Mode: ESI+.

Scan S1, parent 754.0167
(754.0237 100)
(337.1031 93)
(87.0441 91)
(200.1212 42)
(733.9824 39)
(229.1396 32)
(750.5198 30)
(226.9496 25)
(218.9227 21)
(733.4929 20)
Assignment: Small ions: 87.0441 C4H7O2+. tR 8.7 min.

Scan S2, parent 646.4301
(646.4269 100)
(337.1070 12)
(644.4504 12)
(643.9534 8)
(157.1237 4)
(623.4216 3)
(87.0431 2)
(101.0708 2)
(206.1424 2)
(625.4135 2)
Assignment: Small ions: 101.0708 C4H9N2O+, 87.0431 C4H7O2+. tR 8.6 min.

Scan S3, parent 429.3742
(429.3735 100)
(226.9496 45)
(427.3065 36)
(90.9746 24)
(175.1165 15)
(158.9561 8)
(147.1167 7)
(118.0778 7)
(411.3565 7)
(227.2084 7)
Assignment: Composition C29H49O2+; not identified further. A better scan would help confirm this. tR 8.5 min.

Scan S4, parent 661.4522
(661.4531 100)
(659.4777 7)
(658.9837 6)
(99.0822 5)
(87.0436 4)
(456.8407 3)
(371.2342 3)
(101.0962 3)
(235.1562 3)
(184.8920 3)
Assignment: Small ions: 101.0962 C6H13O+, 87.0436 C4H7O2+. tR 8.5 min.

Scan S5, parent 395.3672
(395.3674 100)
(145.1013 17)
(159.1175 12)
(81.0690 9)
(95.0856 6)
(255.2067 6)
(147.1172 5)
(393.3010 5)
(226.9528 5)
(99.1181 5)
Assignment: Composition C29H47+; not identified further. tR 8.3 min.

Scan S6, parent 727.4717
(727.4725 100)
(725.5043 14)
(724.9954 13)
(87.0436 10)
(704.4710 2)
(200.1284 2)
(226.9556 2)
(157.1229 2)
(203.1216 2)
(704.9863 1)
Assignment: Small ions: 157.1229 C9H17O2+, 87.0436 C4H7O2+. tR 8.6 min.

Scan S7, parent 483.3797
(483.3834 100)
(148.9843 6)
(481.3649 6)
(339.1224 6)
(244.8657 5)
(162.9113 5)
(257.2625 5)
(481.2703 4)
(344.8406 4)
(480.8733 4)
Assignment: Composition C30H52NaO3+; not identified further. Another ion of the same compound would help confirm this. tR 8.4 min.

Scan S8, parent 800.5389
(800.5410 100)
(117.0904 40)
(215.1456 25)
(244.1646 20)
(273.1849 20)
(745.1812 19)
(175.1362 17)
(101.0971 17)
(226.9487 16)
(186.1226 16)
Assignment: Tentative composition C43H79NO10P+. A better scan would help confirm this. tR 8.8 min.

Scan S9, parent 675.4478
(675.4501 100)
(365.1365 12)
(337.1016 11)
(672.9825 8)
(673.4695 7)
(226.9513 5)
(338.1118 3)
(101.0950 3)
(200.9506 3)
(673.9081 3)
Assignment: No annotation. tR 8.8 min.

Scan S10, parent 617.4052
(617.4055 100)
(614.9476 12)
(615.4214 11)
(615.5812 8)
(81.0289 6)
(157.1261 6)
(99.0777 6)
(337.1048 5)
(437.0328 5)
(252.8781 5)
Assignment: Tentative composition C36H57O8+. A better scan would help confirm this. tR 8.5 min.

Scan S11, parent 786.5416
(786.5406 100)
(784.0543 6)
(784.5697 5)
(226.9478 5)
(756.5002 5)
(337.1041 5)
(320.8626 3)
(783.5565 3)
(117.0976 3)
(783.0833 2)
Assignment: Tentative composition C46H77NO7P+. A better scan would help confirm this. tR 8.5 min.

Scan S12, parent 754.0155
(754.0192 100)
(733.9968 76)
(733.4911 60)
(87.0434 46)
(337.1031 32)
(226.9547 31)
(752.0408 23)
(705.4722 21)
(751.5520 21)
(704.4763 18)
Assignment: Small ions: 87.0434 C4H7O2+. tR 8.7 min.

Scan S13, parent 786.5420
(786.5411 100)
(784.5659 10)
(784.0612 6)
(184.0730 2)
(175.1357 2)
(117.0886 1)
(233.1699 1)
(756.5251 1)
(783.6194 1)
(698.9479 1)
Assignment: Tentative composition C46H77NO7P+. A better scan would help confirm this. tR 8.5 min.

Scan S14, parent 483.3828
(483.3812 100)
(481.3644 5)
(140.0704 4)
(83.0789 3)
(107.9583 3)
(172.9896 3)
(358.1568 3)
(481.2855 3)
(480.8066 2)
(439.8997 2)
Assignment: Tentative composition C32H51O3+. A better scan would help confirm this. tR 8.4 min.

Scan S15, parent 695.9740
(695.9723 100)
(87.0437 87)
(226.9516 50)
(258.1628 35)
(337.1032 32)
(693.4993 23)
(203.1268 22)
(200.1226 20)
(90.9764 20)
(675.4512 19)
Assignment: Small ions: 87.0437 C4H7O2+. tR 8.4 min.

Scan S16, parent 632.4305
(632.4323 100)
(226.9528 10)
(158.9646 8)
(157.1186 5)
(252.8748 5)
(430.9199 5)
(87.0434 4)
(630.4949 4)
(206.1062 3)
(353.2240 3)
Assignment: Small ions: 87.0434 C4H7O2+. tR 8.3 min.

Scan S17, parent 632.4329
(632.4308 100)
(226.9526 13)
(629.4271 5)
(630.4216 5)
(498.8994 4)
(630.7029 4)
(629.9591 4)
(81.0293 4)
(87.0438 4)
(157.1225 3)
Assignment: Small ions: 157.1225 C9H17O2+, 87.0438 C4H7O2+. tR 8.4 min.

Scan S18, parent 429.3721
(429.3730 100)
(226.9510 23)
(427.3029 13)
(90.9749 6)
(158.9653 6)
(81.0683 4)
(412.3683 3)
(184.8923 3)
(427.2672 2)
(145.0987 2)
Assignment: Tentative composition C29H49O2+. tR 8.5 min.

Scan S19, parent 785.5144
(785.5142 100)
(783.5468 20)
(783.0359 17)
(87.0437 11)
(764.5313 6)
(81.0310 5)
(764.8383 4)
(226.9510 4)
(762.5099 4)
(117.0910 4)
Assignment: Small ions: 117.0910 C6H13O2+, 87.0437 C4H7O2+. tR 8.8 min.

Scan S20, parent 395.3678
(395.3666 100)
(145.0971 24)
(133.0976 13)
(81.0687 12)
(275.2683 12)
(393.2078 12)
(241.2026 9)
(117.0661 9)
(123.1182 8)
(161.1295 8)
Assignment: Tentative composition C29H47+. tR 8.4 min.

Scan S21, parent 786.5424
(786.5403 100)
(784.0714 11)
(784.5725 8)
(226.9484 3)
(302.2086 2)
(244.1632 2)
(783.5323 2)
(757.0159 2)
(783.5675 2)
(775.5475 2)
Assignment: Tentative composition C46H77NO7P+. A better scan would help confirm this. tR 8.5 min.

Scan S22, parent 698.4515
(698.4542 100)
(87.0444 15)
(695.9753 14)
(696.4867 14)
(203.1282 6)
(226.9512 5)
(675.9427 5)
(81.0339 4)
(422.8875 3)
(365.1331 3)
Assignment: Small ions: 87.0444 C4H7O2+, 81.0339 C5H5O+. tR 8.4 min.

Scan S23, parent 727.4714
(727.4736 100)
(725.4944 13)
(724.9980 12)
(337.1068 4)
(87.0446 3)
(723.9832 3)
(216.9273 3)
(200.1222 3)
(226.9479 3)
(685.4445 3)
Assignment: Small ions: 87.0446 C4H7O2+. tR 8.5 min.

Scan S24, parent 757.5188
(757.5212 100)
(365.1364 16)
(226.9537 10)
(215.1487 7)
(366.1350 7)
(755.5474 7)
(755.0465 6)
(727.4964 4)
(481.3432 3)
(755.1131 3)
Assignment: No confident match or formula. tR 8.3 min.

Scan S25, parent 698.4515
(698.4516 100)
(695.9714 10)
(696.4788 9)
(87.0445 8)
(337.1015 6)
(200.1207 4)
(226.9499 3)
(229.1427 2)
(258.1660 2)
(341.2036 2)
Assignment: Small ions: 87.0445 C4H7O2+. tR 8.4 min.

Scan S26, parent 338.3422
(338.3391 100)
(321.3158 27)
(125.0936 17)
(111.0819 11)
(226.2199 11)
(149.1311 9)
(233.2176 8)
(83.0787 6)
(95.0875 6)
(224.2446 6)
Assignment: Tentative composition C22H44NO+. tR 8.3 min.

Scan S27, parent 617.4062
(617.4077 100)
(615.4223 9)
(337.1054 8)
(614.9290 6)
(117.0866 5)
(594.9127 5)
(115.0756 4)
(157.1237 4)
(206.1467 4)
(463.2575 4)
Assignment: Tentative composition C36H57O8+. A better scan would help confirm this. tR 8.5 min.

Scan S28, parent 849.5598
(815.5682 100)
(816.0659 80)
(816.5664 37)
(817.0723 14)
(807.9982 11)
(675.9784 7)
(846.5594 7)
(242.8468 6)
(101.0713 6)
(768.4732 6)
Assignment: Neutral losses: H2S to 815.5682. Small ions: 101.0713 C4H9N2O+. tR 8.7 min.

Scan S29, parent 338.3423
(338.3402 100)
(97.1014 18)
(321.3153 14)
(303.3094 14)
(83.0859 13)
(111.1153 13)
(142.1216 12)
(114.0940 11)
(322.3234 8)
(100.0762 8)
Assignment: Likely the lipid FA 22:1 amide (C22H43NO, [M+H]+). tR 8.3 min.

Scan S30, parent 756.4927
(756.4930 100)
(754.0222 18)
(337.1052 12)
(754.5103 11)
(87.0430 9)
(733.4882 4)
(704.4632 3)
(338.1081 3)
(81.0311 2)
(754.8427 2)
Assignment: Tentative composition C40H70NO12+. A better scan would help confirm this. tR 8.7 min.

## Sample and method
Species: Homo sapiens
Acquired on: maXis
Preparation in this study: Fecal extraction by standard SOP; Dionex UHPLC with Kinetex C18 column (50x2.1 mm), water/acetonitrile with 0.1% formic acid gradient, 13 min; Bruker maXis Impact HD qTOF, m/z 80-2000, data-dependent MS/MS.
Sample metadata: material: feces
Dataset: Danone fermentation study
Tags: fecal, fermentation, fermented foods
